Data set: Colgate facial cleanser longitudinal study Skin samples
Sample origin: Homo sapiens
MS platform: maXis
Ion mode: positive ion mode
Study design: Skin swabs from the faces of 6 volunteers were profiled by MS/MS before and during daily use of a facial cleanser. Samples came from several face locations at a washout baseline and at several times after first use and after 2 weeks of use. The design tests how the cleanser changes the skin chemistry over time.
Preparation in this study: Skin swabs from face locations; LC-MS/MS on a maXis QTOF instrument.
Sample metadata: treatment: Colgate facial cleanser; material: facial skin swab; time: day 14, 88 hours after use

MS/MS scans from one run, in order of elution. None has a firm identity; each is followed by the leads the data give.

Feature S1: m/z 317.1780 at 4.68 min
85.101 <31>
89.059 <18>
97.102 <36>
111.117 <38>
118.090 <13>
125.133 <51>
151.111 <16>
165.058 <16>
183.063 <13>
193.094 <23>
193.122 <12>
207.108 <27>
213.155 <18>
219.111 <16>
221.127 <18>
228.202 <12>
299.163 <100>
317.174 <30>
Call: Ion formula probably C14H30NaO4S+. Another ion of the same compound would help confirm this. Estimated probability 0.73.
Assigned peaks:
  m/z 85.101 C6H13+
  m/z 97.102 C7H13+
  m/z 111.117 C8H15+
  m/z 125.133 C9H17+
  m/z 151.111 C10H15O+
  m/z 165.058 C6H13O3S+
  m/z 299.163 C14H28NaO3S+
  m/z 317.174 C14H30NaO4S+ (precursor)

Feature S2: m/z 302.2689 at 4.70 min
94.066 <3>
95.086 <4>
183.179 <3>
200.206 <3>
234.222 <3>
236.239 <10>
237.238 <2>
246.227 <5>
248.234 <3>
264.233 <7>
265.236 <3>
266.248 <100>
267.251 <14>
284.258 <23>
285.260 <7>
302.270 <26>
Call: A weak lead: SPB 17:1;O3, C17H35NO3, [M+H]+. Estimated probability 0.66.
Assigned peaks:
  m/z 236.239 C16H30N+
  m/z 266.248 C17H32NO+
  m/z 284.258 C17H34NO2+
  m/z 302.270 C17H36NO3+ (precursor)

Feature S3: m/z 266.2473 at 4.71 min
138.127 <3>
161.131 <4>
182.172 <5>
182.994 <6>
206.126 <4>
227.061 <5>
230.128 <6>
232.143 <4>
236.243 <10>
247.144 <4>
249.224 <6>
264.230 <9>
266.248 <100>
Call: Ion formula C17H32NO+; adduct and structure open.

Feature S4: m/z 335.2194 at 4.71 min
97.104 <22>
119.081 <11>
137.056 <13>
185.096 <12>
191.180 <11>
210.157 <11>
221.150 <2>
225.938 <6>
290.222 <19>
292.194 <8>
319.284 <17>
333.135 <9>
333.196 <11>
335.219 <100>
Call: Ion formula probably C20H31O4+. This scan alone may not settle the call.

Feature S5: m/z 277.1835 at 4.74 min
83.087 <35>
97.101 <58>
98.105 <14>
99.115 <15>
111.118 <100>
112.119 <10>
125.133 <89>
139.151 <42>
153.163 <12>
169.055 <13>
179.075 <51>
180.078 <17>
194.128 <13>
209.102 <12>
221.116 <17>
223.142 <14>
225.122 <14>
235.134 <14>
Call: Likely formula C14H28O3S ([M+H]+, ion C14H29O3S+). This scan alone may not settle the call. Estimated probability 0.72.
Assigned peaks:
  m/z 83.087 C6H11+
  m/z 97.101 C7H13+
  m/z 111.118 C8H15+
  m/z 125.133 C9H17+
  m/z 153.163 C11H21+
Structure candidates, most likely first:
  sodium-tetradecyl-sulfate, CCCCC(CC)CCC(CC(C)C)OS(=O)(=O)O as [M+H-H2O]+: 0.15
  4,4-bis(2-methylpropyl)cyclohexane-1-sulfonic acid, CC(C)CC1(CC(C)C)CCC(S(=O)(=O)O)CC1 as [M+H]+: 0.05
  other: 0.80

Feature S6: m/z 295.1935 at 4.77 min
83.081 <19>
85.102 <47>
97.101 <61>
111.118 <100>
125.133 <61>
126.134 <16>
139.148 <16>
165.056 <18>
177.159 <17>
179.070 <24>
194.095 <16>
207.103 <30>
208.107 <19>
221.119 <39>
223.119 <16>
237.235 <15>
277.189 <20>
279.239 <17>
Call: Ion formula probably C14H31O4S+. Estimated probability 0.87.
Assigned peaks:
  m/z 85.102 C6H13+
  m/z 97.101 C7H13+
  m/z 111.118 C8H15+
  m/z 125.133 C9H17+
  m/z 139.148 C10H19+
  m/z 165.056 C6H13O3S+
  m/z 207.103 C9H19O3S+
  m/z 221.119 C10H21O3S+
Structure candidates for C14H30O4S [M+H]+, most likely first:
  sodium-tetradecyl-sulfate, CCCCC(CC)CCC(CC(C)C)OS(=O)(=O)O: 0.30
  5-hydroxytetradecane-7-sulfonic acid, CCCCCCCC(CC(O)CCCC)S(=O)(=O)O: 0.07
  6-hydroxytetradecane-4-sulfonic acid, CCCCCCCCC(O)CC(CCC)S(=O)(=O)O: 0.06
  7-hydroxytetradecane-5-sulfonic acid, CCCCCCCC(O)CC(CCCC)S(=O)(=O)O: 0.04
  8-hydroxytetradecane-3-sulfonic acid, CCCCCCC(O)CCCCC(CC)S(=O)(=O)O: 0.04
  other: 0.49

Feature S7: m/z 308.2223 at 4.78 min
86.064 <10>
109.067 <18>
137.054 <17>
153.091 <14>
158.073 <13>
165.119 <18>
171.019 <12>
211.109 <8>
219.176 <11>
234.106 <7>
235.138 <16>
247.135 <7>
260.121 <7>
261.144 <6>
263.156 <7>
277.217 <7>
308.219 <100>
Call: Ion formula probably C18H30NO3+. This scan alone may not settle the call.

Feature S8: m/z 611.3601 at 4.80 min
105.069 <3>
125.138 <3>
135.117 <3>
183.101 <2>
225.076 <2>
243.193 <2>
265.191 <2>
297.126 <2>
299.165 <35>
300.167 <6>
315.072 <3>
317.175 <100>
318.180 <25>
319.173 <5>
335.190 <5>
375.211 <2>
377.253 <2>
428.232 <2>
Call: Ion formula probably C28H60NaO8S2+. Estimated probability 0.67.
Assigned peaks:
  m/z 335.190 C16H31O5S+

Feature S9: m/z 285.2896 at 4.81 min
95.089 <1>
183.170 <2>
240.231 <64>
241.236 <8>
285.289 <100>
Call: Likely formula C17H36N2O ([M+H]+, ion C17H37N2O+). This scan alone may not settle the call. Estimated probability 0.90.
Assigned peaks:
  m/z 240.231 C15H30NO+
  m/z 285.289 C17H37N2O+ (precursor)
Structure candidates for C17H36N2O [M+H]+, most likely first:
  N-[3-(Dimethylamino)propyl]dodecanamide, CCCCCCCCCCCC(=O)NCCCN(C)C: 0.09
  N-[2-(dimethylamino)ethyl]tridecanamide, CCCCCCCCCCCCC(=O)NCCN(C)C: 0.04
  N-[3-(ethylamino)propyl]dodecanamide, CCCCCCCCCCCC(=O)NCCCNCC: 0.03
  other: 0.84

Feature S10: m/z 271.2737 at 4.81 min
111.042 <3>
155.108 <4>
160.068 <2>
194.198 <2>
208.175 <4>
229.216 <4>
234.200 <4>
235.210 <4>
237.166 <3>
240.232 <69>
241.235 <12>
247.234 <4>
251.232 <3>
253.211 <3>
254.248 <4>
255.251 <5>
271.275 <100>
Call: Likely putrescine-C12:0, CCCCCCCCCCCC(=O)NCCCCN or a close isomer (C16H34N2O, [M+H]+). This scan alone may not settle the call. Estimated probability 0.74.
Assigned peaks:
  m/z 240.232 C15H30NO+
  m/z 254.248 C16H32NO+
  m/z 271.275 C16H35N2O+ (precursor)

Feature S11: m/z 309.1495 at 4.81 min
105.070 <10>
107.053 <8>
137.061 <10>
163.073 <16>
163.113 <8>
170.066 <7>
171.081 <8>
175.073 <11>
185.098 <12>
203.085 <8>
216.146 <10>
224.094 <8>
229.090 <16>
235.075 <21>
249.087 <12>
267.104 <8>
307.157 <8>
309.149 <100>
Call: Ion formula probably C20H21O3+. This scan alone may not settle the call.

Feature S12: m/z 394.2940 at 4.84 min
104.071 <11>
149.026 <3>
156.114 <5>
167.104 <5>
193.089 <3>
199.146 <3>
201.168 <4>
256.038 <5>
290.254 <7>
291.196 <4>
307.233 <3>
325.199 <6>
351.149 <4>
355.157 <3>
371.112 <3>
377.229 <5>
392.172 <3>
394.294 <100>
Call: Ion formula probably C23H40NO4+. This scan alone may not settle the call.

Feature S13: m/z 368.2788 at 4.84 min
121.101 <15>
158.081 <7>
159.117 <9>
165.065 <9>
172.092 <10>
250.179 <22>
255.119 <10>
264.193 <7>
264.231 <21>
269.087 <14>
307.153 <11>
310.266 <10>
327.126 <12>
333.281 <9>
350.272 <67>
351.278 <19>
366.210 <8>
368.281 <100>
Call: Ion formula probably C21H38NO4+.

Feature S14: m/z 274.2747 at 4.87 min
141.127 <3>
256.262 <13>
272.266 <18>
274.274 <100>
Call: Likely formula C16H35NO2 ([M+H]+, ion C16H36NO2+).

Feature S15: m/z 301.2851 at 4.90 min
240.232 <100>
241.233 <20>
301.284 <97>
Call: Likely lauramidopropyl dimethylamine oxide, CCCCCCCCCCCC(=O)NCCC[N+](C)(C)[O-] or a close isomer (C17H36N2O2, [M+H]+). Class: Fatty Acyls. Estimated probability 0.76.
Assigned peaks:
  m/z 240.232 C15H30NO+
  m/z 301.284 C17H37N2O2+ (precursor)
Structure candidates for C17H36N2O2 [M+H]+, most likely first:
  lauramidopropyl dimethylamine oxide, CCCCCCCCCCCC(=O)NCCC[N+](C)(C)[O-]: 0.76
  other: 0.24

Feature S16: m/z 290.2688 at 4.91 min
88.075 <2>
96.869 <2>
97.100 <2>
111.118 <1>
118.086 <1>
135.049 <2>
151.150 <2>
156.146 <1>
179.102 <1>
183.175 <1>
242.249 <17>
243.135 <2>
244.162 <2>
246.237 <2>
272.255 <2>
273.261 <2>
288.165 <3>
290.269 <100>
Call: Ion formula probably C16H36NO3+. Estimated probability 0.88.
Assigned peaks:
  m/z 88.075 C4H10NO+
  m/z 118.086 C5H12NO2+
  m/z 242.249 C15H32NO+
  m/z 290.269 C16H36NO3+ (precursor)

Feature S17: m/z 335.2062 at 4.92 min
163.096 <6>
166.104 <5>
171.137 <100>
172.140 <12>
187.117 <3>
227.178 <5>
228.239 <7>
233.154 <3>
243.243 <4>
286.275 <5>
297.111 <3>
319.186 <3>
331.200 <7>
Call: Candidate ion formulas, none certain: C16H31O7+ (score 0.24, explains 39%).

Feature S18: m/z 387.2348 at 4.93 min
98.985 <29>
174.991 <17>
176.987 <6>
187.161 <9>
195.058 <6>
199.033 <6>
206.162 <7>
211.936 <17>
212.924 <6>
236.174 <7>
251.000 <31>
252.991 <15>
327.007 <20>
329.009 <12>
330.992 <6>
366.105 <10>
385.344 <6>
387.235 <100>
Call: Ion formula C18H36NaO7+; adduct and structure open. Another ion of the same compound would help confirm this.

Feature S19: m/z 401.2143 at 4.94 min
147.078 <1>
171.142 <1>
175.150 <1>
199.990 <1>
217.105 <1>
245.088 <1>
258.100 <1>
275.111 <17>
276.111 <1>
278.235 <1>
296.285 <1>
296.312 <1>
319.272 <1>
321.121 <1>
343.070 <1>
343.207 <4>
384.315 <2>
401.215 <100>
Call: Likely formula C18H34O8 ([M+Na]+, ion C18H34NaO8+). Class: Carboxylic acids and derivatives. This scan alone may not settle the call. Estimated probability 0.91.
Assigned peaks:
  m/z 147.078 C8H12NaO+
  m/z 343.207 C16H32NaO6+
  m/z 401.215 C18H34NaO8+ (precursor)
Structure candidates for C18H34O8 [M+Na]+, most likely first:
  CCCCCCCC(=O)OCCOCCOCCOCCOCC(=O)O: 0.41
  CCCCC(CC)C(=O)OCCOCCOCCOCCOCC(=O)O: 0.17
  other: 0.42

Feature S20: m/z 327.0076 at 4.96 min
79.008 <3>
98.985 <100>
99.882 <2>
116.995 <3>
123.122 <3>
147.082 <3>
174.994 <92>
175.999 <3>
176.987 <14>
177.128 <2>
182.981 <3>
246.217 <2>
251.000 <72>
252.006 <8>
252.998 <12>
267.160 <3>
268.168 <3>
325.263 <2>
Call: Ion formula probably C9H19Cl3O4P+.

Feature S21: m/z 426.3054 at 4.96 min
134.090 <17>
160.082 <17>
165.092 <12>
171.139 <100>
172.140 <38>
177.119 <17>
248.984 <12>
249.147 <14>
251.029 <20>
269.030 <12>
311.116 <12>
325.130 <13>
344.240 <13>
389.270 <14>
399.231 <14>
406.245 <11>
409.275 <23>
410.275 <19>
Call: Ion formula C20H44NO8+; adduct and structure open. This scan alone may not settle the call.

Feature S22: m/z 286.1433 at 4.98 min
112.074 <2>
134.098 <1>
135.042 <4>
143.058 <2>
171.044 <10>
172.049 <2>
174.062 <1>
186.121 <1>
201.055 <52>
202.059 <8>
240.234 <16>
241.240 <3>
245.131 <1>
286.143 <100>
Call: Ion formula C17H20NO3+; adduct and structure open. Class: Benzodioxoles. This scan alone may not settle the call. Estimated probability 0.98.
Assigned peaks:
  m/z 171.044 C11H7O2+
  m/z 201.055 C12H9O3+
  m/z 286.143 C17H20NO3+ (precursor)

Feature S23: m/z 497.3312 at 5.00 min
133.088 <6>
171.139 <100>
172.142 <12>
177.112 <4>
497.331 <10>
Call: Ion formula probably C24H49O10+. Estimated probability 0.81.
Assigned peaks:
  m/z 171.139 C10H19O2+
  m/z 497.331 C24H49O10+ (precursor)

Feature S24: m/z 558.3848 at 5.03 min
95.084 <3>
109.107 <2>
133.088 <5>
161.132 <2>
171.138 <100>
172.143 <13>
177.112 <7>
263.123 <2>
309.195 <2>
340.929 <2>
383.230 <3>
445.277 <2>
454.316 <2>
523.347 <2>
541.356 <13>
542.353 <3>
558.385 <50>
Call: [M+NH4]+ of C26H52O11, probably CCCCCCCC(=O)OCCOCCOCCOCCOCCOCCOCCOCCOCCO. Class: Fatty Acyls. Estimated probability 0.71.
Assigned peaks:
  m/z 171.138 C10H19O2+ from *CCOC(=O)CCCCCCC
  m/z 177.112 C8H17O4+ from *CCOCCOCCOCCO
  m/z 541.356 C26H53O11+
  m/z 558.385 C26H56NO11+ (precursor)
Structure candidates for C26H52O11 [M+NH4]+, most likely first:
  CCCCCCCC(=O)OCCOCCOCCOCCOCCOCCOCCOCCOCCO: 0.71
  CCCCC(CC)C(=O)OCCOCCOCCOCCOCCOCCOCCOCCOCCO: 0.05
  other: 0.24

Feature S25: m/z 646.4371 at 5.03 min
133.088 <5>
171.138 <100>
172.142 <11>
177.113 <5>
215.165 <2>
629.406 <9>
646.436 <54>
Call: Ion formula probably C30H64NO13+. Another ion of the same compound would help confirm this. Estimated probability 0.77.
Assigned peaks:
  m/z 171.138 C10H19O2+
  m/z 177.113 C8H17O4+
  m/z 629.406 C30H61O13+
  m/z 646.436 C30H64NO13+ (precursor)
